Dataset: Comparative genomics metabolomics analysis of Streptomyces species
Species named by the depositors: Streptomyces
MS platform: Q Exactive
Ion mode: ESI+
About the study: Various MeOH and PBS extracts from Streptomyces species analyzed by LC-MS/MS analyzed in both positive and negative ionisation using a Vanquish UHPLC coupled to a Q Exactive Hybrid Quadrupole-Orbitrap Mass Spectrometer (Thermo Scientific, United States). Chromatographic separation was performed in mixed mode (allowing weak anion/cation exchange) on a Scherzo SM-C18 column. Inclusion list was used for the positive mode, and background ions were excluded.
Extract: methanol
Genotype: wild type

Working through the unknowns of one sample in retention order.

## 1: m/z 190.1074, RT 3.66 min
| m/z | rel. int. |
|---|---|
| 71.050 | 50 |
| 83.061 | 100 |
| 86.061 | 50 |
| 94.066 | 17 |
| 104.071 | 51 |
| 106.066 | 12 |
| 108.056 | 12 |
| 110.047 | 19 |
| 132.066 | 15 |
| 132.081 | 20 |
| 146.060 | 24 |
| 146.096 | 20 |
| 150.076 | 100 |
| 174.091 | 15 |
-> The ion is C8H16NO4+.
Fragment ions: 71.050 C4H7O+ | 86.061 C4H8NO+ | 94.066 C6H8N+ (C2H8O4 lost) | 104.071 C4H10NO2+ (C4H6O2 lost) | 106.066 C7H8N+ (CH8O4 lost) | 108.056 C7H8O+• | 132.066 C5H10NO3+ (C3H6O lost) | 150.076 C5H12NO4+ (C3H4 lost)

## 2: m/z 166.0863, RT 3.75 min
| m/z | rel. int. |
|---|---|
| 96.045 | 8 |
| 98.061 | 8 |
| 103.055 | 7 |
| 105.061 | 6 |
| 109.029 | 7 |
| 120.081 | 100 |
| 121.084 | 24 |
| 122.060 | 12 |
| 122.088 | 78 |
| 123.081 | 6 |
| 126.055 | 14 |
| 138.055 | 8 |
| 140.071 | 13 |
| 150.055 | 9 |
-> Likely Phenylalanine, NC(Cc1ccccc1)C(=O)O (C9H11NO2, [M+H]+).
Fragment ions: 96.045 C5H6NO+ (C4H6O lost) | 98.061 C5H8NO+ (C4H4O lost) | 103.055 C8H7+ (CH5NO2 lost) | 109.029 C6H5O2+ (C3H7N lost) | 120.081 C8H10N+ phenylalanine immonium | 122.060 C7H8NO+ (C2H4O lost) | 123.081 C8H11O+ (HNCO lost) | 126.055 C6H8NO2+ (C3H4 lost) | 138.055 C7H8NO2+ (C2H4 lost) | 140.071 C7H10NO2+ (C2H2 lost) | 150.055 C8H8NO2+ (CH4 lost)
Structure candidates for C9H11NO2 [M+H]+, most likely first: 0.86 Phenylalanine, NC(Cc1ccccc1)C(=O)O | 0.14 not listed

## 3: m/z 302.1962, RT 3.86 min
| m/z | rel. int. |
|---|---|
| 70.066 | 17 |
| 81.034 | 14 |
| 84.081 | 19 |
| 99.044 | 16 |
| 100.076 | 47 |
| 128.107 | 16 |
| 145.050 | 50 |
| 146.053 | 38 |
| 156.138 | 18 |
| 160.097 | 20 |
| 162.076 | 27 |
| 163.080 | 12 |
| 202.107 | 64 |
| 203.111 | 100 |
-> Ion formula probably C15H28NO5+.
Fragment ions: 70.066 C4H8N+ | 81.034 C5H5O+ | 84.081 C5H10N+ | 99.044 C5H7O2+ | 100.076 C5H10NO+ | 128.107 C7H14NO+ | 145.050 C6H9O4+ | 156.138 C9H18NO+ | 160.097 C7H14NO3+ | 162.076 C6H12NO4+ | 202.107 C9H16NO4+
Structure candidates for C15H27NO5 [M+H]+, most likely first: 0.06 CC1(C)CC(O)CC(C)(C)N1C(CCCC(=O)O)C(=O)O (in silico) | 0.05 CC1(C)CC(O)CC(C)(C)N1CCOC(=O)CCOC=O | 0.03 CC1(C)CC(O)CC(C)(C)N1CCOC(=O)CCC(=O)O | 0.86 not listed

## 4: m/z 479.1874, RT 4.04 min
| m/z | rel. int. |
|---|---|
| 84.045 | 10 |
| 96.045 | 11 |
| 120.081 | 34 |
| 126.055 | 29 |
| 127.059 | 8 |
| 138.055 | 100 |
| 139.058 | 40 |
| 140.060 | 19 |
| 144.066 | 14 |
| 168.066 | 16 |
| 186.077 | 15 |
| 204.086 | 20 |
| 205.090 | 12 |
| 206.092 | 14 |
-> [M+H-H2O]+ of C19H32N2O13; probably (NAG)(NAM)-None, CC(=O)NC1C(OC2C(CO)OC(O)C(NC(C)=O)C2OC(C)C(=O)O)OC(CO)C(O)C1O or a near isomer. Likely class: Organooxygen compounds.
Fragment ions: 84.045 C4H6NO+ | 96.045 C5H6NO+ | 120.081 C8H10N+ | 126.055 C6H8NO2+ | 138.055 C7H8NO2+ | 144.066 C6H10NO3+ | 168.066 C8H10NO3+ | 186.077 C8H12NO4+ | 204.086 C8H14NO5+ | 205.090 C15H11N+•
Structure candidates, most likely first: 0.12 (NAG)(NAM)-None, CC(=O)NC1C(OC2C(CO)OC(O)C(NC(C)=O)C2OC(C)C(=O)O)OC(CO)C(O)C1O as [M+H-H2O]+ | 0.04 (NAG)(anNAM)-None, CC(=O)NC1C(OC2C3COC(O3)C(NC(C)=O)C2OC(C)C(=O)O)OC(CO)C(O)C1O as [M+H]+ | 0.84 not listed

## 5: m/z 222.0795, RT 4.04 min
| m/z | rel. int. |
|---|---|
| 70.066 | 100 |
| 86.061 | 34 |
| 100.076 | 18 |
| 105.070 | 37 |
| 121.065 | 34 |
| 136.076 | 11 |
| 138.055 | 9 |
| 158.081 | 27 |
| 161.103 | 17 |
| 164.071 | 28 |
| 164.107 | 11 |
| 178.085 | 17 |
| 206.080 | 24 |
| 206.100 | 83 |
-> Likely formula C8H15NO4S ([M+H]+, ion C8H16NO4S+). A better scan would help confirm this.
Fragment ions: 70.066 C4H8N+ | 86.061 C4H8NO+ | 100.076 C5H10NO+ | 105.070 C8H9+ | 121.065 C8H9O+ | 136.076 C8H10NO+ (H6O3S lost) | 138.055 C7H8NO2+ (CH8O2S lost) | 158.081 C7H12NO3+ (CH4OS lost)

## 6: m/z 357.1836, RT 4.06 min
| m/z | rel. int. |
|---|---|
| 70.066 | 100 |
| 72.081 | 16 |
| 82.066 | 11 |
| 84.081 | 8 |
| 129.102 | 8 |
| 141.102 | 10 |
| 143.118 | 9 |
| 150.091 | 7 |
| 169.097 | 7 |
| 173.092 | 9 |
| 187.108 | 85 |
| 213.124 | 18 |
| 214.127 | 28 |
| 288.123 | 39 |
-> Small ions: 173.092 C7H13N2O3+, 169.097 C8H13N2O2+, 150.091 C9H12NO+, 143.118 C7H15N2O+, 141.102 C7H13N2O+, 129.102 C6H13N2O+. No formula scored well. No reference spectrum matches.

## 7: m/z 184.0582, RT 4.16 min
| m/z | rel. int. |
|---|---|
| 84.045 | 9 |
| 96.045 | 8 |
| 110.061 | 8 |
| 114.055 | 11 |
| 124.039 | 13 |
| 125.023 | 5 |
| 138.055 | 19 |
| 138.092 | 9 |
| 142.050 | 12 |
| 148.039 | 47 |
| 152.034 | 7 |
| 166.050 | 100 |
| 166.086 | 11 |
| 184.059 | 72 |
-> Ion formula probably C6H11NNaO4+. Another ion of the same compound would help confirm this.

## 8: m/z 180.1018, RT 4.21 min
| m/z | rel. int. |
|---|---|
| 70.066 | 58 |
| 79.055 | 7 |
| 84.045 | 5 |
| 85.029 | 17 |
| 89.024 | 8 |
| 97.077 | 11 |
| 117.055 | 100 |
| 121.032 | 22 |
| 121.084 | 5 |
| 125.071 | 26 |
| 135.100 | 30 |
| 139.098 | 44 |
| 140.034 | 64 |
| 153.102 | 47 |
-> Likely formula C10H13NO2 ([M+H]+, ion C10H14NO2+). Much of the strong signal is not assigned to this ion.

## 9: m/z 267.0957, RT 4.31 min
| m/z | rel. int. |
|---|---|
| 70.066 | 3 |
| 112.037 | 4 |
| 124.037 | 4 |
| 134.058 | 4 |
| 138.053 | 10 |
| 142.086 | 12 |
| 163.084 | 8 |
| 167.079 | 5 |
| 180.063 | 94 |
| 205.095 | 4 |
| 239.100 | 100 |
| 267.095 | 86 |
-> Precursor loses CO to 239.100. Small ions: 142.086 C7H12NO2+. No formula scored well. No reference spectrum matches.

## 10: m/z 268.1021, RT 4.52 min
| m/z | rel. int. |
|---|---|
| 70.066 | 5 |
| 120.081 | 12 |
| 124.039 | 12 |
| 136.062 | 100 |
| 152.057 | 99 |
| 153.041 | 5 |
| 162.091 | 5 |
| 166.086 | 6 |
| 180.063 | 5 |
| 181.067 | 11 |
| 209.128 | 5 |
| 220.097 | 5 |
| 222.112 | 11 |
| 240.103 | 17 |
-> Small ions: 162.091 C10H12NO+, 136.062 C5H6N5+, 124.039 C6H6NO2+, 120.081 C8H10N+. No formula scored well. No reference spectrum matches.

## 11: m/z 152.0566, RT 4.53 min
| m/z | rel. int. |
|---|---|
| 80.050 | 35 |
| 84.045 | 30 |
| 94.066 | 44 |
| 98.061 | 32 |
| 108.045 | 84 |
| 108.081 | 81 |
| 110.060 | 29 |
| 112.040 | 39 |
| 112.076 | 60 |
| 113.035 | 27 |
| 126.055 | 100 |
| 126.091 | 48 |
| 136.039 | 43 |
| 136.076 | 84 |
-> Ion formula probably C5H6N5O+. A better scan would help confirm this. Much of the strong signal is not assigned to this ion.

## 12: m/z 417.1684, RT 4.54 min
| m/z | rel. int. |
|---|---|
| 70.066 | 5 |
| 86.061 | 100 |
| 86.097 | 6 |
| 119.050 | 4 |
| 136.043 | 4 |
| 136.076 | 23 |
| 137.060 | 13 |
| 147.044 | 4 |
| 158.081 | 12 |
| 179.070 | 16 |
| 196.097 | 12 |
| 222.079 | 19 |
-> Small ions: 158.081 C7H12NO3+, 136.076 C8H10NO+, 86.061 C4H8NO+. Tentative formulas, best first: C20H26N4O4P+ (83% of fragment height). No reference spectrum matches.

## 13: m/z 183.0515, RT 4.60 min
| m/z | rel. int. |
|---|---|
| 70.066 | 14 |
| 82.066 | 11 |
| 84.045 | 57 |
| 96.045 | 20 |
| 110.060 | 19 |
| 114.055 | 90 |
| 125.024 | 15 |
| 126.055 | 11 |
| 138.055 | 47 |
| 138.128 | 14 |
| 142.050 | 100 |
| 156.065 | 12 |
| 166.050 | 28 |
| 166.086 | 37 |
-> Ion formula probably C6H7N4O3+. A better scan would help confirm this.

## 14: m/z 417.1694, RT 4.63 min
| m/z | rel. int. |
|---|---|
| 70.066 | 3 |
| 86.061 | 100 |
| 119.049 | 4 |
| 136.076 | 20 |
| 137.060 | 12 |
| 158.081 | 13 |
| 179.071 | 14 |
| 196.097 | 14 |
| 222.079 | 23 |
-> Small ions: 136.076 C8H10NO+, 86.061 C4H8NO+. No formula scored well. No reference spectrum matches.

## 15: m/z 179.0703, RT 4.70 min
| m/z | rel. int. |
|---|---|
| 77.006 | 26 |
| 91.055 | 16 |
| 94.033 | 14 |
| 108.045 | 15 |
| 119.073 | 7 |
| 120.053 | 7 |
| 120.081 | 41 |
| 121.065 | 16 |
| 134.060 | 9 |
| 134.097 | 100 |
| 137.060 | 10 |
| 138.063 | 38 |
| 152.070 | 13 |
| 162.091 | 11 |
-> Small ions: 121.065 C8H9O+, 108.045 C6H6NO+, 91.055 C7H7+. No formula scored well. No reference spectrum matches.
